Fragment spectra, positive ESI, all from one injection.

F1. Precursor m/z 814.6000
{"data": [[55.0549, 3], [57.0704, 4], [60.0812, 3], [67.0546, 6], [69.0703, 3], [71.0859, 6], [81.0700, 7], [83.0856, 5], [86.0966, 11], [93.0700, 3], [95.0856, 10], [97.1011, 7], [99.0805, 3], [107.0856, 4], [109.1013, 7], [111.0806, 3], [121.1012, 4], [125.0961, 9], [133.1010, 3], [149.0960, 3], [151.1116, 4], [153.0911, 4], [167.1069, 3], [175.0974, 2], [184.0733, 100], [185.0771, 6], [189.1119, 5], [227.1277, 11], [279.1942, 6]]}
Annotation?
Low-mass fragments fit 109.1013 C8H13+, 97.1011 C7H13+, 95.0856 C7H11+, 86.0966 C5H12N+, 81.0700 C6H9+, 71.0859 C5H11+, 67.0546 C5H7+. RT 6.2 min.

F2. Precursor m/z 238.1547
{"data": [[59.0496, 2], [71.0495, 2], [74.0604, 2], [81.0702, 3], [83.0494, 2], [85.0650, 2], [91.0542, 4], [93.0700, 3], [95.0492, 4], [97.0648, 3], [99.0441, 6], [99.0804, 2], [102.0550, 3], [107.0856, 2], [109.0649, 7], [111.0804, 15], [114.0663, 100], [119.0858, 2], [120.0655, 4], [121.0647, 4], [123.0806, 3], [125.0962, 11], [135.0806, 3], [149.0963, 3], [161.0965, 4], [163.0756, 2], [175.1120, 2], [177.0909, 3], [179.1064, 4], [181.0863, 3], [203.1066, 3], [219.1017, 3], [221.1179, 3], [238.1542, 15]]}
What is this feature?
Tentative composition C12H20N3O2+. Confidence 0.64. RT 2.1 min.
Peak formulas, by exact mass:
95.0492 = C6H7O+
99.0441 = C5H7O2+
109.0649 = C7H9O+
111.0804 = C7H11O+
114.0663 = C4H8N3O+
238.1542 = precursor

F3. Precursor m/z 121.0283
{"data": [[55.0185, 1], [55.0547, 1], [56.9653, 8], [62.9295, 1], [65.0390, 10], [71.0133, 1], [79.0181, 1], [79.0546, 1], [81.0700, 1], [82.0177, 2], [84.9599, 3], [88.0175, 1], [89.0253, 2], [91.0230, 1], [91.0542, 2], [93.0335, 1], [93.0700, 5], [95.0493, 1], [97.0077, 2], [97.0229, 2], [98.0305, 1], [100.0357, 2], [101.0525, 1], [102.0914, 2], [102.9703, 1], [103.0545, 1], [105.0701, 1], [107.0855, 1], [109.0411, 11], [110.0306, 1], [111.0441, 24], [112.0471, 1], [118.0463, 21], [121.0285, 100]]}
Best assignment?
Tentative composition C7H5O2+. RT 0.9 min.

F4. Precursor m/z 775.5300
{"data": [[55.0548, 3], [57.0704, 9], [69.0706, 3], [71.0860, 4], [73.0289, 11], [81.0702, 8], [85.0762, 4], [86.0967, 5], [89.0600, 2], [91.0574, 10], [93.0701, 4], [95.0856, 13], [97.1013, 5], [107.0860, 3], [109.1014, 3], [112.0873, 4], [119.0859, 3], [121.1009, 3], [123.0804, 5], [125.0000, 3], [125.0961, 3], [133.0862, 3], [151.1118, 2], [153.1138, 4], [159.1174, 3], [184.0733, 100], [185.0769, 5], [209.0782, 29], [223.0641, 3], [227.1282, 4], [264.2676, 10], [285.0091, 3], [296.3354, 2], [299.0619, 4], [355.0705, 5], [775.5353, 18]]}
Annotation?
Low-mass fragments fit 95.0856 C7H11+, 81.0702 C6H9+, 73.0289 C3H5O2+, 57.0704 C4H9+. RT 6.7 min.

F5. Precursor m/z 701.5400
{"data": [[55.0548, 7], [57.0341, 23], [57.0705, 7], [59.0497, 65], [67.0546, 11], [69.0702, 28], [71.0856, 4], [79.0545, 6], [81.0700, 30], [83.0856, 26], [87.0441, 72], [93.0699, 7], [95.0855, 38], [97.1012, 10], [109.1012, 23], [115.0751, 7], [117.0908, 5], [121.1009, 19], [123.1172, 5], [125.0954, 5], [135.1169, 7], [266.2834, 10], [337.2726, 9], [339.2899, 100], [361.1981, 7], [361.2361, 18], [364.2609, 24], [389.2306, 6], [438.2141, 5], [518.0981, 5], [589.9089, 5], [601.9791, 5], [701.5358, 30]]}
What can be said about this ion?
Low-mass fragments fit 135.1169 C10H15+, 109.1012 C8H13+, 97.1012 C7H13+, 95.0855 C7H11+, 93.0699 C7H9+, 87.0441 C4H7O2+, 83.0856 C6H11+, 81.0700 C6H9+, 79.0545 C6H7+, 69.0702 C5H9+, 67.0546 C5H7+, 59.0497 C3H7O+, 57.0705 C4H9+, 57.0341 C3H5O+, 55.0548 C4H7+. RT 7.7 min.

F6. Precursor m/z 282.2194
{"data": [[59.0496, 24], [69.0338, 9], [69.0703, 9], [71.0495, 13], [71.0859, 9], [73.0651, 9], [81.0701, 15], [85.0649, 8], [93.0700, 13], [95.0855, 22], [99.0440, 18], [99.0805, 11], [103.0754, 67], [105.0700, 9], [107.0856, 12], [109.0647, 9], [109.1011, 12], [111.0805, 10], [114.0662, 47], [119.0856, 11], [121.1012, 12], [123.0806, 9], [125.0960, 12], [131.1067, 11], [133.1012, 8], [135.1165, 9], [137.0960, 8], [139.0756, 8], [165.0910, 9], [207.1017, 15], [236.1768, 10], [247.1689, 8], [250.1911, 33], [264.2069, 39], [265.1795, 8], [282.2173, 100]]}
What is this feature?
Neutral losses: C2H6O to 236.1768. Low-mass fragments fit 135.1165 C10H15+, 131.1067 C7H15O2+, 119.0856 C9H11+, 114.0662 C4H8N3O+, 111.0805 C7H11O+, 109.1011 C8H13+, 109.0647 C7H9O+, 107.0856 C8H11+, 105.0700 C8H9+, 103.0754 C5H11O2+, 99.0805 C6H11O+, 99.0440 C5H7O2+, 95.0855 C7H11+, 93.0700 C7H9+, 85.0649 C5H9O+, 81.0701 C6H9+, 73.0651 C4H9O+, 71.0859 C5H11+, 71.0495 C4H7O+, 69.0703 C5H9+, 69.0338 C4H5O+, 59.0496 C3H7O+. RT 4.0 min.

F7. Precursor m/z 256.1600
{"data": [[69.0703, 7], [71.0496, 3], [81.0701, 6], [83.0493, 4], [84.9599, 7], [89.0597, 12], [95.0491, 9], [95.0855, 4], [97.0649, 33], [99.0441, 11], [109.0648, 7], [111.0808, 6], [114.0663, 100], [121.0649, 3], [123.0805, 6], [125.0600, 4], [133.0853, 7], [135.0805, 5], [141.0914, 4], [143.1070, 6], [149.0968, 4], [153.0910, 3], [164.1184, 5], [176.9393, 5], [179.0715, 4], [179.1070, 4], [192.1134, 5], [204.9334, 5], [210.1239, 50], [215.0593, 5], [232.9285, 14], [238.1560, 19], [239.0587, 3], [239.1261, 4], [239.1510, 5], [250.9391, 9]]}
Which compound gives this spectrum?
Low-mass fragments fit 164.1184 C9H14N3+. RT 1.4 min.

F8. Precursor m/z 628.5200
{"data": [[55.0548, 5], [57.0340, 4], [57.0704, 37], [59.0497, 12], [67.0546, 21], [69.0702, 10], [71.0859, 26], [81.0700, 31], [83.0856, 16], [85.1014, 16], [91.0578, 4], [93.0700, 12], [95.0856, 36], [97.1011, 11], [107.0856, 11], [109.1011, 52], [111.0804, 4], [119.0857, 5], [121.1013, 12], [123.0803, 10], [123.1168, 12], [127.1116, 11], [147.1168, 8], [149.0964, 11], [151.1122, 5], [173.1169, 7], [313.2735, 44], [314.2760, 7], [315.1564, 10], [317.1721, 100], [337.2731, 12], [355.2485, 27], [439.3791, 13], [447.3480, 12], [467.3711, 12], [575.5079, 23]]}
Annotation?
Low-mass fragments fit 149.0964 C10H13O+, 147.1168 C11H15+, 123.1168 C9H15+, 109.1011 C8H13+, 107.0856 C8H11+, 97.1011 C7H13+, 95.0856 C7H11+, 93.0700 C7H9+, 85.1014 C6H13+, 83.0856 C6H11+, 81.0700 C6H9+, 71.0859 C5H11+, 69.0702 C5H9+, 67.0546 C5H7+, 59.0497 C3H7O+, 57.0704 C4H9+. RT 7.0 min.

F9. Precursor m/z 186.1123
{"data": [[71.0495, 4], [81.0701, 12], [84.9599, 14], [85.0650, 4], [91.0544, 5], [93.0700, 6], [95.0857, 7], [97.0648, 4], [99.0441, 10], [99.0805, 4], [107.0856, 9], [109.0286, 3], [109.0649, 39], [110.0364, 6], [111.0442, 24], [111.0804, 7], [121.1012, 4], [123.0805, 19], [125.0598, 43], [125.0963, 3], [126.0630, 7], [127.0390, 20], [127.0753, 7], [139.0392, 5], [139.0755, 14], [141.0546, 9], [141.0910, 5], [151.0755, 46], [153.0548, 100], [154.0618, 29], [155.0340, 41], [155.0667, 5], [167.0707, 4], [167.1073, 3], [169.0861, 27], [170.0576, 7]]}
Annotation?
C9H16NO3+; most likely C9H12O3 as [M+NH4]+. No structure assigned. Confidence 0.75. RT 1.7 min.
Chance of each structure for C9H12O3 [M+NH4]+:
1,2,3-trimethoxybenzene, COc1cccc(OC)c1OC 0.06
1,2,4-Trimethoxybenzene, COc1ccc(OC)c(OC)c1 0.04
none of these 0.90
Peak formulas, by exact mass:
71.0495 = C4H7O+
81.0701 = C6H9+
85.0650 = C5H9O+
91.0544 = C7H7+
93.0700 = C7H9+
95.0857 = C7H11+
97.0648 = C6H9O+
99.0441 = C5H7O2+
107.0856 = C8H11+
109.0649 = C7H9O+
111.0442 = C6H7O2+
111.0804 = C7H11O+
125.0598 = C7H9O2+
127.0390 = C6H7O3+
127.0753 = C7H11O2+
139.0755 = C8H11O2+
141.0546 = C7H9O3+
141.0910 = C8H13O2+
151.0755 = C9H11O2+
154.0618 = C8H10O3+•
169.0861 = C9H13O3+

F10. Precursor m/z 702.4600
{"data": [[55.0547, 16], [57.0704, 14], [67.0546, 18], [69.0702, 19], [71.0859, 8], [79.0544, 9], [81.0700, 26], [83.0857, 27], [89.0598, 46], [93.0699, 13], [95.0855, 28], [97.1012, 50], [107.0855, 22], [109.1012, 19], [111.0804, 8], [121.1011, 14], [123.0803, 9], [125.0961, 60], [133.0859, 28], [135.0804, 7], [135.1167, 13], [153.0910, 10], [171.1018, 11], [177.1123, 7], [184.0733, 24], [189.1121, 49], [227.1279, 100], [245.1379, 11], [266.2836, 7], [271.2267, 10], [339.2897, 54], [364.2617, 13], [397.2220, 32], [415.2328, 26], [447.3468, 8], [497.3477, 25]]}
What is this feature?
Formula candidates: C40H64NO9+, score 0.12. Low-mass fragments fit 171.1018 C9H15O3+, 135.1167 C10H15+, 135.0804 C9H11O+, 111.0804 C7H11O+, 109.1012 C8H13+, 107.0855 C8H11+, 97.1012 C7H13+, 95.0855 C7H11+, 93.0699 C7H9+, 89.0598 C4H9O2+, 83.0857 C6H11+, 81.0700 C6H9+, 79.0544 C6H7+, 71.0859 C5H11+, 69.0702 C5H9+, 67.0546 C5H7+, 57.0704 C4H9+, 55.0547 C4H7+. Possible markers: 89.0598 (polyethylene glycol unit). RT 5.5 min.

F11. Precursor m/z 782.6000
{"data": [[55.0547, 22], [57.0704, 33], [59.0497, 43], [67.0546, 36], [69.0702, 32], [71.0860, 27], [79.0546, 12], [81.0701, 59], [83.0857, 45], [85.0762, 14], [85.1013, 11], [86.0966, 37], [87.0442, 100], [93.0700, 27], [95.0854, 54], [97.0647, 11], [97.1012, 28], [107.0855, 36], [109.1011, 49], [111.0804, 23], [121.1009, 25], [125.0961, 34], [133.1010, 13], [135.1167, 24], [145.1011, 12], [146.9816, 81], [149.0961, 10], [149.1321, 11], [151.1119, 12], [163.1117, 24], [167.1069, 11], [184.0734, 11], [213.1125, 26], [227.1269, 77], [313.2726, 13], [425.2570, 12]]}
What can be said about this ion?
Low-mass fragments fit 151.1119 C10H15O+, 149.1321 C11H17+, 145.1011 C11H13+, 135.1167 C10H15+, 111.0804 C7H11O+, 109.1011 C8H13+, 107.0855 C8H11+, 97.1012 C7H13+, 95.0854 C7H11+, 93.0700 C7H9+, 87.0442 C4H7O2+, 86.0966 C5H12N+, 85.1013 C6H13+, 85.0762 C4H9N2+, 83.0857 C6H11+, 81.0701 C6H9+, 79.0546 C6H7+, 71.0860 C5H11+, 69.0702 C5H9+, 67.0546 C5H7+, 59.0497 C3H7O+, 57.0704 C4H9+, 55.0547 C4H7+. RT 7.2 min.

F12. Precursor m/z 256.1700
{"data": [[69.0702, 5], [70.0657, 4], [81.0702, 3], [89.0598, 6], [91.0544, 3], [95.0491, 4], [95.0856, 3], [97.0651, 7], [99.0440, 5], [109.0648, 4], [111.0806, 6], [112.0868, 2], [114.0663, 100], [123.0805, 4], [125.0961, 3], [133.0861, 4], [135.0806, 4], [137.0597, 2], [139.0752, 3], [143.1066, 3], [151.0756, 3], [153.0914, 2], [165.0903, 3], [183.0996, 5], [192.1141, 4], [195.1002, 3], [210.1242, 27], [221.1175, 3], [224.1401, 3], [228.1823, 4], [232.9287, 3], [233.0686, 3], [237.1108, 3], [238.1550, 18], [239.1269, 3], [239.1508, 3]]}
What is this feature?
Tentative composition C17H22NO+. This spectrum alone may not be enough to confirm it. Some main peaks are unassigned, so the spectrum may be mixed. RT 1.6 min.

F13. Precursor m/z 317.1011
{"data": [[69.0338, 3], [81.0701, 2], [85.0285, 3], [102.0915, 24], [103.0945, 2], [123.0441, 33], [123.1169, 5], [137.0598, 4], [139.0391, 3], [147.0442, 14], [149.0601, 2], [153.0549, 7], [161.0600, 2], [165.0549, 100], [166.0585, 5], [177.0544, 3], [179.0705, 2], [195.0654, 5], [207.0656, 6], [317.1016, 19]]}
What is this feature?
C17H17O6+; most likely C17H16O6 as [M+H]+. No structure assigned. Confidence 0.84. RT 1.6 min.
Peak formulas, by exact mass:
123.0441 = C7H7O2+
147.0442 = C9H7O2+
153.0549 = C8H9O3+
165.0549 = C9H9O3+
195.0654 = C10H11O4+
207.0656 = C11H11O4+
317.1016 = precursor

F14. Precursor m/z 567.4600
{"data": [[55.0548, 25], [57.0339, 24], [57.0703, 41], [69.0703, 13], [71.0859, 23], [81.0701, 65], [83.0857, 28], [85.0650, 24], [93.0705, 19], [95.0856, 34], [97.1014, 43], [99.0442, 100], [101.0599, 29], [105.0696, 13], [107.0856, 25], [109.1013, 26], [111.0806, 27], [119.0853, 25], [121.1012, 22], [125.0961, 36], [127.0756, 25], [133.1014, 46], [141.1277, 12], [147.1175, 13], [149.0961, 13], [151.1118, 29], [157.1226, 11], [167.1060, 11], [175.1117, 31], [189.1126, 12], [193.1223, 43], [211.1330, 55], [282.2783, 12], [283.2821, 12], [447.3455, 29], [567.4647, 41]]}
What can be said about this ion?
Formula candidates: C34H63O6+, score 0.61. If C34H63O6+: assigned ions: 211.1330 C12H19O3+, 193.1223 C12H17O2+, 189.1126 C9H17O4+, 175.1117 C12H15O+, 167.1060 C10H15O2+, 157.1226 C9H17O2+, 151.1118 C10H15O+, 149.0961 C10H13O+, 147.1175 C11H15+, 141.1277 C9H17O+, 127.0756 C7H11O2+, 119.0853 C9H11+, 111.0806 C7H11O+, 109.1013 C8H13+, 107.0856 C8H11+, 105.0696 C8H9+, 101.0599 C5H9O2+, 99.0442 C5H7O2+, 97.1014 C7H13+, 95.0856 C7H11+, 93.0705 C7H9+, 85.0650 C5H9O+, 83.0857 C6H11+, 81.0701 C6H9+, 71.0859 C5H11+, 69.0703 C5H9+, 57.0703 C4H9+, 57.0339 C3H5O+, 55.0548 C4H7+. RT 6.6 min.

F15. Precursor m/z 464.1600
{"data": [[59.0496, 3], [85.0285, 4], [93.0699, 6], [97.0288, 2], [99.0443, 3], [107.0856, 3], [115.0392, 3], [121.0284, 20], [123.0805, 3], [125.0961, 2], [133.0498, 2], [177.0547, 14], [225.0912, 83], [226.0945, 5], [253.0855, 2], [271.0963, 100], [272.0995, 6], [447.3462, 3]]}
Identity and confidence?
Formula candidates: C28H22N3O4+, score 0.25. Low-mass fragments fit 93.0699 C7H9+. RT 3.1 min.

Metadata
Sample origin: Homo sapiens
Acquired on: Q Exactive
Study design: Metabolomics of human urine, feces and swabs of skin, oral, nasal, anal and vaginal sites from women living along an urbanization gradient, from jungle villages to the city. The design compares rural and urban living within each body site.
Method: C18 positive ESI, Q Exactive
Material: vagina
Extract: ethanol-water (9:1)
Clinical group: healthy
Dataset: Amerindians UrbanizationGradient
